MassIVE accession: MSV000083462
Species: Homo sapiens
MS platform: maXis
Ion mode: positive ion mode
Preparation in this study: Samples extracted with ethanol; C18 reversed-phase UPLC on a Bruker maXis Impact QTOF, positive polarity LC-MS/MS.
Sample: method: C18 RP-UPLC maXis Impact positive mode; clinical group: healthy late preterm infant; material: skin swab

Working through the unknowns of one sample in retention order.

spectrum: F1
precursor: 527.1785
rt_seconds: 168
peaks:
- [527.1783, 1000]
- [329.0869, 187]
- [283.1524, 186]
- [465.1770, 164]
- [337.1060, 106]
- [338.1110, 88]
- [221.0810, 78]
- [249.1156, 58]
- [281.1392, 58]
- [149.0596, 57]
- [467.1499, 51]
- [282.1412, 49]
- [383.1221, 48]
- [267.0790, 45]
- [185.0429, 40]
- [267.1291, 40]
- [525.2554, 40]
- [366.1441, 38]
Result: C22H32NaO13+; most likely C22H32O13 as [M+Na]+. No structure assigned. A better scan would help confirm this.
Chance of each structure for C22H32O13 [M+Na]+: COc1cc(CC(O)CO)ccc1OC1OC(COC(=O)CC(C)(O)CC(=O)O)C(O)C(O)C1O (in silico), p=13%; something else, p=87%
Annotated peaks: 527.1783: C22H32NaO13+ precursor; 467.1499: C20H28NaO11+ (C2H4O2 lost); 465.1770: C21H30NaO10+ (CH2O3 lost); 383.1221: C14H23O12+; 337.1060: C20H17O5+; 149.0596: C9H9O2+

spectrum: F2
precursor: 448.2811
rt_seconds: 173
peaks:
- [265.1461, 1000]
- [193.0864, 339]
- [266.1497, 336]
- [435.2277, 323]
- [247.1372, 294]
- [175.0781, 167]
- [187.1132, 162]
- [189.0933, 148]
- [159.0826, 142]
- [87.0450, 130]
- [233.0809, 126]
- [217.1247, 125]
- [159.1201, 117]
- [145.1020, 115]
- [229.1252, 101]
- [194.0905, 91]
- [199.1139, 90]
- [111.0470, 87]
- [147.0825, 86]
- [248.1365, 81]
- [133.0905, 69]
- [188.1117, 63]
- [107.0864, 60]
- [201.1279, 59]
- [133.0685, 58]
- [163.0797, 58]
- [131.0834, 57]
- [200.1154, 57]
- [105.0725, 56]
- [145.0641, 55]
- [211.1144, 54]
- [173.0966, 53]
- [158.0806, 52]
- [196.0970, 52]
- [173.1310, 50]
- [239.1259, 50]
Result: By mass alone: 107.0864 C8H11+, 87.0450 C4H7O2+.

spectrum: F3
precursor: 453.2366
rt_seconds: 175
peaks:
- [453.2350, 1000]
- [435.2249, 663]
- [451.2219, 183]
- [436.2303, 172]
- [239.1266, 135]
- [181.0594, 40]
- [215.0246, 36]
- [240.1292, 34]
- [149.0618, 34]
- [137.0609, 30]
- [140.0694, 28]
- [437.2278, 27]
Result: Best ion formula, uncertain: C19H34N4NaO7+. This ion alone may not settle the call.
Annotated peaks: 453.2350: C19H34N4NaO7+ precursor; 435.2249: C19H32N4NaO6+ (H2O lost); 149.0618: C9H9O2+; 137.0609: C8H9O2+

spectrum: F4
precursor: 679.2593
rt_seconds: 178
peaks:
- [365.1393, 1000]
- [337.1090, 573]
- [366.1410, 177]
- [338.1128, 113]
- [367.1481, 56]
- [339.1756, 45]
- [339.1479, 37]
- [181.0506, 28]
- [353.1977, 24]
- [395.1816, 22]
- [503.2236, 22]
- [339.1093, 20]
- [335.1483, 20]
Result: Formula candidates: C33H43O15+, score 0.45; C31H44NaO15+, score 0.10.

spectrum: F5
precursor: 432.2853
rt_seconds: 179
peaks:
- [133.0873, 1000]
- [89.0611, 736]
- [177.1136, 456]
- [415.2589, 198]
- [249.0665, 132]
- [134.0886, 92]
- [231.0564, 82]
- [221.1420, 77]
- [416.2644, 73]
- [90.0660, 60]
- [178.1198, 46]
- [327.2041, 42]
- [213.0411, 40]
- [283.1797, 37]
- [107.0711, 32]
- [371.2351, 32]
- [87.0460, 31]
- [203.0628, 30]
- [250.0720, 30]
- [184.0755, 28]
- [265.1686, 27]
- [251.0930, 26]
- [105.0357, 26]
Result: [M+NH4]+ of C18H38O10, probably Nonaethylene glycol, OCCOCCOCCOCCOCCOCCOCCOCCOCCO. Class: Organooxygen compounds.
Chance of each structure for C18H38O10 [M+NH4]+: Nonaethylene glycol, OCCOCCOCCOCCOCCOCCOCCOCCOCCO, p=85%; something else, p=15%
Annotated peaks: 415.2589: C18H39O10+ (NH3 lost); 327.2041: C14H31O8+ from *OCCOCCOCCOCCOCCOCCOCCO; 177.1136: C8H17O4+ from *CCOCCOCCOCCO; 133.0873: C6H13O3+ from *CCOCCOCCO; 89.0611: C4H9O2+ from *CCOCCO

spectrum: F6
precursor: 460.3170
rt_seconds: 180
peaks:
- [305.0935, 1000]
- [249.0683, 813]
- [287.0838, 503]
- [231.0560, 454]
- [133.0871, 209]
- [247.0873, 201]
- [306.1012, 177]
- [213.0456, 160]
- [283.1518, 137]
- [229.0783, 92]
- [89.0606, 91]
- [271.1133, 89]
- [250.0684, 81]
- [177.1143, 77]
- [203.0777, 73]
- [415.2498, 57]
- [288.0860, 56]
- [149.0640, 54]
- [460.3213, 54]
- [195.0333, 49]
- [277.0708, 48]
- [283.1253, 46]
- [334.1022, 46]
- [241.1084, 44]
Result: Best ion formula, uncertain: C20H46NO10+. A better scan would help confirm this. Some main peaks are unassigned, so the spectrum may be mixed.

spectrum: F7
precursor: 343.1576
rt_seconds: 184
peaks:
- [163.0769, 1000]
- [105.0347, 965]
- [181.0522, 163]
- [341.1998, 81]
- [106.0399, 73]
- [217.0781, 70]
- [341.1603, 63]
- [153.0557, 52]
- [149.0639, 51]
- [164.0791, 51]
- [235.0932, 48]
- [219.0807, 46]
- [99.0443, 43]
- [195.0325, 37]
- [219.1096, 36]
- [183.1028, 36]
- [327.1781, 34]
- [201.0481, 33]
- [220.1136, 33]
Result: Likely Di(propylene glycol) dibenzoate, CC(COCC(C)OC(=O)c1ccccc1)OC(=O)c1ccccc1 or a close isomer (C20H22O5, [M+H]+). A better scan would help confirm this.
Chance of each structure for C20H22O5 [M+H]+: Di(propylene glycol) dibenzoate, CC(COCC(C)OC(=O)c1ccccc1)OC(=O)c1ccccc1, p=42%; 3-(3-benzoyloxypropoxy)propyl benzoate, O=C(OCCCOCCCOC(=O)c1ccccc1)c1ccccc1, p=9%; 2-(2-benzoyloxypropoxy)propyl benzoate, CC(COC(=O)c1ccccc1)OCC(C)OC(=O)c1ccccc1, p=8%; 3-(2-benzoyloxypropoxy)propyl benzoate, CC(COCCCOC(=O)c1ccccc1)OC(=O)c1ccccc1, p=4%; something else, p=37%
Annotated peaks: 163.0769: C10H11O2+; 153.0557: C8H9O3+; 105.0347: C7H5O+; 99.0443: C5H7O2+

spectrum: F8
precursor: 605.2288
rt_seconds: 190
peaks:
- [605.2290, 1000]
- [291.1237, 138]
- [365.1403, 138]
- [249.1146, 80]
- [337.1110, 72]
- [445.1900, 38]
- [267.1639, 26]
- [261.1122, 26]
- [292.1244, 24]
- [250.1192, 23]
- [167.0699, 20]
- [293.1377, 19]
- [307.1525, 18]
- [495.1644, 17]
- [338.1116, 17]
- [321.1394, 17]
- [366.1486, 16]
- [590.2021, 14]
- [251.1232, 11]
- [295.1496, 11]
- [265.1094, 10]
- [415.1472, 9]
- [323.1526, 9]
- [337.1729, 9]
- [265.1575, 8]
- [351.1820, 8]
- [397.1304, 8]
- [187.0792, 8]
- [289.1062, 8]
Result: C28H38NaO13+; most likely C28H38O13 as [M+Na]+. No structure assigned. A better scan would help confirm this.
Annotated peaks: 323.1526: C17H23O6+; 265.1094: C14H17O5+; 249.1146: C14H17O4+

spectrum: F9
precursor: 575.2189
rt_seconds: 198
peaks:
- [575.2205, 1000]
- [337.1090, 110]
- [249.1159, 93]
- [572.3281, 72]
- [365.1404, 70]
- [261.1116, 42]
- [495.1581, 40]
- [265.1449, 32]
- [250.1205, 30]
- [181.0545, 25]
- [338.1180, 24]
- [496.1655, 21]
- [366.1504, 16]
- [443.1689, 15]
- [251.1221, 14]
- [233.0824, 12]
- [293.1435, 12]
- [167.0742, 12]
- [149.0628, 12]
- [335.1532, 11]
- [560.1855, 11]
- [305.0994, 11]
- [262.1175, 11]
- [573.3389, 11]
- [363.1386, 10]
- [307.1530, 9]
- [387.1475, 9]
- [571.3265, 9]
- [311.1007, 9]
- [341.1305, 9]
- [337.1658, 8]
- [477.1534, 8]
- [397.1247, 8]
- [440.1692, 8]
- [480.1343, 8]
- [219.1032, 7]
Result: Best ion formula, uncertain: C31H36NaO9+. A better scan would help confirm this.
Annotated peaks: 575.2205: C31H36NaO9+ precursor; 495.1581: C25H28NaO9+ (C6H8 lost); 387.1475: C21H23O7+; 335.1532: C18H23O6+; 265.1449: C15H21O4+; 233.0824: C13H13O4+; 219.1032: C13H15O3+

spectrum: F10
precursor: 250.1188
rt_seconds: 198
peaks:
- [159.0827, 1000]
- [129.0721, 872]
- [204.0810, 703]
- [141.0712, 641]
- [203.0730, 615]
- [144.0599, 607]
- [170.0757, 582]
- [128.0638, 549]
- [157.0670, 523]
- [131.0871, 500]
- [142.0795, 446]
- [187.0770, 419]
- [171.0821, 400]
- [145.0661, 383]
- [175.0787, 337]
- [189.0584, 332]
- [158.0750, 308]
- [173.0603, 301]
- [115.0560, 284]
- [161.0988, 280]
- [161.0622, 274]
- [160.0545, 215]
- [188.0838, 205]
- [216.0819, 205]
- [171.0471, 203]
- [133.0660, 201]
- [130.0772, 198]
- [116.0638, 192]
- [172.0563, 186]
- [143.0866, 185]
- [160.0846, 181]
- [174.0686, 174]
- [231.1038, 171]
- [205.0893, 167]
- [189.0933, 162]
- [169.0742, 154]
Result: Best ion formula, uncertain: C14H17O4+. What was isolated is the M+1 isotope of that ion.

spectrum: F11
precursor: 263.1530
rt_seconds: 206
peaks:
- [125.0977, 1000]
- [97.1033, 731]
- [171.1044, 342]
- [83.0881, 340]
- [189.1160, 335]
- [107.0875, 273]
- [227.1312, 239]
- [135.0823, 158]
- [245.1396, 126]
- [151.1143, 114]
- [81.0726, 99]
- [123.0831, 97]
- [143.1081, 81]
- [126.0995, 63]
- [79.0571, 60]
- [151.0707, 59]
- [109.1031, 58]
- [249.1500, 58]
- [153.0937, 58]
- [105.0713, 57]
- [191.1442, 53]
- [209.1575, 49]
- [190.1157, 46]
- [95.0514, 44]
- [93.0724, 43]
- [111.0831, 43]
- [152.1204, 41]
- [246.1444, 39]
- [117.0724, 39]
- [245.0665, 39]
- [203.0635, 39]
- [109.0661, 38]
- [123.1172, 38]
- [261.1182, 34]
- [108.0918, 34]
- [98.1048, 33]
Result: Precursor loses 2 H2O to 227.1312, C6H12O6 to 83.0881. By mass alone: 109.1031 C8H13+, 107.0875 C8H11+.

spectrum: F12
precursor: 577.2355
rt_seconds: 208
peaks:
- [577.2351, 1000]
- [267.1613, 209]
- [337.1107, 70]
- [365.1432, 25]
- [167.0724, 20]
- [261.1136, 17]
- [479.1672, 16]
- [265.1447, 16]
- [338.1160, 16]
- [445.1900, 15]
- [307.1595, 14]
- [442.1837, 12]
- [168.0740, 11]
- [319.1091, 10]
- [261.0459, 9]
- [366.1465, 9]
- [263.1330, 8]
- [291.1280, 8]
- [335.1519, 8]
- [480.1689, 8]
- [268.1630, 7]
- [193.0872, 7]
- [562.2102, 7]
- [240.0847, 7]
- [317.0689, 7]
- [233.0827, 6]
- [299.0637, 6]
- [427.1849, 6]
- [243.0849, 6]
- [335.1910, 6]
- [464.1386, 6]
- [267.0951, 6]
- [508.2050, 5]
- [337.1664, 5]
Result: Formula candidates: C27H37N4O8S+, score 0.20.

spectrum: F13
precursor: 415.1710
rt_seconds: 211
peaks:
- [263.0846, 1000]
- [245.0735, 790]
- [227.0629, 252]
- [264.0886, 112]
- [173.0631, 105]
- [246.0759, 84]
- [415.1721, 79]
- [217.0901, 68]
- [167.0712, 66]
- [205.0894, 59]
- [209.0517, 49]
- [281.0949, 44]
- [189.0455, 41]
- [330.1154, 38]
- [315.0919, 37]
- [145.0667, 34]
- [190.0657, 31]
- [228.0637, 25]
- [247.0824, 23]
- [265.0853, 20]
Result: Formula candidates: C22H27N2O4S+, score 0.13.

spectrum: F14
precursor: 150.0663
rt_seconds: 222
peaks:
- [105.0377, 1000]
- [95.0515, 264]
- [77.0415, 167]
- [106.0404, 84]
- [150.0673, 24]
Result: C7H8N3O+; most likely C7H7N3O as [M+H]+. No structure assigned. Some main peaks are unassigned, so the spectrum may be mixed.

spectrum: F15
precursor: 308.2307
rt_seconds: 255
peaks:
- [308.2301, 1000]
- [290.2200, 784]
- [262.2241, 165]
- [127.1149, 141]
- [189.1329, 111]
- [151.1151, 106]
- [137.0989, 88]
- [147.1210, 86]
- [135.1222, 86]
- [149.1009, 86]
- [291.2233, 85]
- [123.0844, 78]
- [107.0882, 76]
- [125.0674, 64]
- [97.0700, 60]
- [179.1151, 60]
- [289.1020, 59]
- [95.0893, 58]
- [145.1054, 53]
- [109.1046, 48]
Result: Formula candidates: C17H30N3O2+, score 0.24. Precursor loses H2O to 290.2200, CH2O2 to 262.2241.

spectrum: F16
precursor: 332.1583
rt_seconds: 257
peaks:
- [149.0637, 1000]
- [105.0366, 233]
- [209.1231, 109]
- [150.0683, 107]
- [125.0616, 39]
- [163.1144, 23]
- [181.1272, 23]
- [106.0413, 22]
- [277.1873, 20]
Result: Best ion formula, uncertain: C17H22N3O4+. This ion alone may not settle the call. Some main peaks are unassigned, so the spectrum may be mixed.
